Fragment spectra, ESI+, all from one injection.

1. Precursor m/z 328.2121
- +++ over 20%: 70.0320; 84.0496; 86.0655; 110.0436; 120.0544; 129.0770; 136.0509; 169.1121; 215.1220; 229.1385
Unassigned. Observed at 143 s.

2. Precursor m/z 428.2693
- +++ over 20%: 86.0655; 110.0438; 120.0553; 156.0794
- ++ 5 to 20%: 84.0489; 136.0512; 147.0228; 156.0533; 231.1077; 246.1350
No annotation. Observed at 244 s.

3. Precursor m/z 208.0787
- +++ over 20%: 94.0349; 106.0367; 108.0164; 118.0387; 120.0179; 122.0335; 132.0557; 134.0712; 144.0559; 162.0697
By mass alone: 134.0712 C7H8N3+, 132.0557 C7H6N3+. Observed at 202 s.

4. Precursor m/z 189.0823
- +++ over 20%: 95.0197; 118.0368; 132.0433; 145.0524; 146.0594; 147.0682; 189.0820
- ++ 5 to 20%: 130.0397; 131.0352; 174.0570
No confident match or formula. Observed at 220 s.

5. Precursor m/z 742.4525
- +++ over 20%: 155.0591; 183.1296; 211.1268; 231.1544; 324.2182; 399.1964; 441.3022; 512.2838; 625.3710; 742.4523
Ion formula probably C38H60N7O8+. The call may need more than this one scan. Confidence 0.53. Observed at 208 s.
Annotated peaks: m/z 399.1964 C27H27O3+; m/z 512.2838 C22H38N7O7+; m/z 742.4523 C38H60N7O8+ (precursor)
Possible structures for C38H59N7O8 [M+H]+ (probability): 11% CCC(C)C(NC(=O)C(NC(=O)C1CCCN1C(=O)C(Cc1ccccc1)NC(=O)C1CCCN1C(=O)CN)C(C)CC)C(=O)NC(C(=O)O)C(C)C; 6% CCC(C)C(NC(=O)C1CCCN1C(=O)C(Cc1ccccc1)NC(=O)C1CCCN1C(=O)CN)C(=O)NC(CC(C)C)C(=O)NC(C(=O)O)C(C)C; 83% none of these

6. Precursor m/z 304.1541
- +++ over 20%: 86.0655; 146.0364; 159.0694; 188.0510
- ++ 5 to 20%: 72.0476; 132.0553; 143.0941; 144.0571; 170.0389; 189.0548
By mass alone: 132.0553 C7H6N3+. Observed at 119 s.

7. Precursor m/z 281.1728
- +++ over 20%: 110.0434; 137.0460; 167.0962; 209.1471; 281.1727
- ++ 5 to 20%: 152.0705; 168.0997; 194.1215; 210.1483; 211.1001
Not annotated. Observed at 251 s.

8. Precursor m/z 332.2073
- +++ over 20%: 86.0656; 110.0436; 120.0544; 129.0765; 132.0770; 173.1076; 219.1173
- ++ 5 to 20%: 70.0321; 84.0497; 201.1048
By mass alone: 173.1076 C11H13N2+. Observed at 161 s.

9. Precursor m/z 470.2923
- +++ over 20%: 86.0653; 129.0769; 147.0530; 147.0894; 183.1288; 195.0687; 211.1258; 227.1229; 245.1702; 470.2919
Unknown. Observed at 123 s.

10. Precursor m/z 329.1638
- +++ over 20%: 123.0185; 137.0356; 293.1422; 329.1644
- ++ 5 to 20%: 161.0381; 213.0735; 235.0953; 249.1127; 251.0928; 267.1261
Probably not a sample metabolite as such: calcium adduct ion, CaC16H28NO2Na+. Confidence 0.52. Observed at 213 s.

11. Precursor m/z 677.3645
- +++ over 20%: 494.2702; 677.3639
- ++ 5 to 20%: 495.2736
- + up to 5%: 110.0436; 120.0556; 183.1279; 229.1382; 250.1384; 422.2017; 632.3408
Neutral losses: CH3NO to 632.3408. Observed at 241 s.

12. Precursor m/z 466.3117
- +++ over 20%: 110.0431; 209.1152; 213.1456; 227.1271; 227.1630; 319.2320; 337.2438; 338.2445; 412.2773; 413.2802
Neutral losses: 3 H2O to 412.2773. Observed at 231 s.

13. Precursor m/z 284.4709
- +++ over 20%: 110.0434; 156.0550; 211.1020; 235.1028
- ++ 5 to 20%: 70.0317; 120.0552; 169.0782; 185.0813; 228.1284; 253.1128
Not annotated. Observed at 227 s.

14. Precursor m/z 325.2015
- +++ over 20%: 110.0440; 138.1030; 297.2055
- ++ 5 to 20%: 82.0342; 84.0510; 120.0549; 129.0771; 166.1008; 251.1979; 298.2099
Neutral losses: CO to 297.2055. Observed at 254 s.

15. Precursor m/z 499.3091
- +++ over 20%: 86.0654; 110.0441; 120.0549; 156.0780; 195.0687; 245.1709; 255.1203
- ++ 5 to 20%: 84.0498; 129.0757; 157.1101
No annotation. Observed at 244 s.

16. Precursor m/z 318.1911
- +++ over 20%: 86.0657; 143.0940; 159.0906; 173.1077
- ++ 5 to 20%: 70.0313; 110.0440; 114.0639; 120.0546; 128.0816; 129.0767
By mass alone: 173.1077 C11H13N2+, 128.0816 C5H10N3O+. Observed at 111 s.

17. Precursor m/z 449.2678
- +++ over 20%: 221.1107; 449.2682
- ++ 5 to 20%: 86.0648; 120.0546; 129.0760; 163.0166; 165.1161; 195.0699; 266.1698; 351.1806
No annotation. Observed at 234 s.

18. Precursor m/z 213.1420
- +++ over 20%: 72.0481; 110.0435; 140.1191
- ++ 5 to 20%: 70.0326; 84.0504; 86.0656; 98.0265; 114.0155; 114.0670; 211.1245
No annotation. Observed at 179 s.

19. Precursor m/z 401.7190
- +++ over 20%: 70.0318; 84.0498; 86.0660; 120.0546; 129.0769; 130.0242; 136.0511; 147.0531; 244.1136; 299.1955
Unknown. Observed at 134 s.

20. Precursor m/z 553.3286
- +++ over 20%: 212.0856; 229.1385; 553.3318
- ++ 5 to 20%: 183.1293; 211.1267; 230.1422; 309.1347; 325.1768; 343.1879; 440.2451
Unassigned. Observed at 165 s.

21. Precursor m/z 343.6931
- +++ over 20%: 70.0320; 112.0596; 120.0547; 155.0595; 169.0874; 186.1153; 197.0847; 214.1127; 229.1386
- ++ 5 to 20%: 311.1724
Unknown. Observed at 177 s.

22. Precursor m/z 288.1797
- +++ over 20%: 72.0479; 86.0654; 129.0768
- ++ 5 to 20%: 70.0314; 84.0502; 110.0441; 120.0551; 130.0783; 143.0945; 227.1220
Probably not a sample metabolite as such: magnesium adduct ion, MgC13H28O5+. Confidence 0.64. Observed at 101 s.

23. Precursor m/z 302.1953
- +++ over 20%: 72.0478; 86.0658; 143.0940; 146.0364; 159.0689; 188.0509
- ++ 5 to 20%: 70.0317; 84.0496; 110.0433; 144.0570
No annotation. Observed at 109 s.

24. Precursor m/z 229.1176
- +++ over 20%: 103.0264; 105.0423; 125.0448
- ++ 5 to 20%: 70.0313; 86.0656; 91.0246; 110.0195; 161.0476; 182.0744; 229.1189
No annotation. Observed at 225 s.

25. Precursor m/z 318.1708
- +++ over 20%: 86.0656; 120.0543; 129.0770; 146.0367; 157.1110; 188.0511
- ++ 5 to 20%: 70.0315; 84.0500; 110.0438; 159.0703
No annotation. Observed at 156 s.

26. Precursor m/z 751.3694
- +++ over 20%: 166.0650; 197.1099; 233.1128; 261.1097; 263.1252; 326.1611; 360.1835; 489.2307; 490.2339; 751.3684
Ion formula probably C38H51N6O10+. The call may need more than this one scan. Confidence 0.66. Observed at 180 s.
Annotated peaks: m/z 166.0650 C12H8N+; m/z 233.1128 C9H17N2O5+; m/z 261.1097 C11H13N6O2+; m/z 263.1252 C11H15N6O2+; m/z 489.2307 C19H33N6O9+; m/z 751.3684 C38H51N6O10+ (precursor)
Possible structures for C38H50N6O10 [M+H]+ (probability): 49% CC(C)C(NC(=O)C1CCCN1C(=O)C(N)Cc1ccc(O)cc1)C(=O)NC(CCC(=O)O)C(=O)N1CCCC1C(=O)NC(Cc1ccccc1)C(=O)O; 51% none of these

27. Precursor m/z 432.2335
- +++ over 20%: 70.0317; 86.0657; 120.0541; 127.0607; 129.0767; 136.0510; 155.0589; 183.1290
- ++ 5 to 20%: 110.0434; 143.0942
Unassigned. Observed at 130 s.

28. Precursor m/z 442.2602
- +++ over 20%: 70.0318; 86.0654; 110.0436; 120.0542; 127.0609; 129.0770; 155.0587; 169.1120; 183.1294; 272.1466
No annotation. Observed at 148 s.

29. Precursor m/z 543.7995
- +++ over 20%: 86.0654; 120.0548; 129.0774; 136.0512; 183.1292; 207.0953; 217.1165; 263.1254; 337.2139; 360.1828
No annotation. Observed at 180 s.

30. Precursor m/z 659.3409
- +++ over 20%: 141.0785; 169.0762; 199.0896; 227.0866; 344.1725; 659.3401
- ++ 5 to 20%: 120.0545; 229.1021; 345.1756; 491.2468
Ion formula probably C32H47N6O9+. The call may need more than this one scan. Confidence 0.71. Observed at 177 s.
Annotated peaks: m/z 169.0762 C11H9N2+; m/z 344.1725 C17H22N5O3+; m/z 491.2468 C19H35N6O9+; m/z 659.3401 C32H47N6O9+ (precursor)
Possible structures for C32H46N6O9 [M+H]+ (probability): 15% CC(N)C(=O)N1CCCC1C(=O)NC(Cc1ccccc1)C(=O)N1CCCC1C(=O)NC(CCC(=O)O)C(=O)NC(C(=O)O)C(C)C (in silico); 85% none of these

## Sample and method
Organism: Paenibacillus
Mass spectrometer: impact HD
Study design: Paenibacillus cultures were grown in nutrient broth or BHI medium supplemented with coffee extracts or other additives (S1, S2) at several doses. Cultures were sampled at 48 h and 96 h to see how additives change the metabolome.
Material: bacterial culture extract
Time: 48 h
Treatment: coffee extract
Medium: Nutrient Broth
Title: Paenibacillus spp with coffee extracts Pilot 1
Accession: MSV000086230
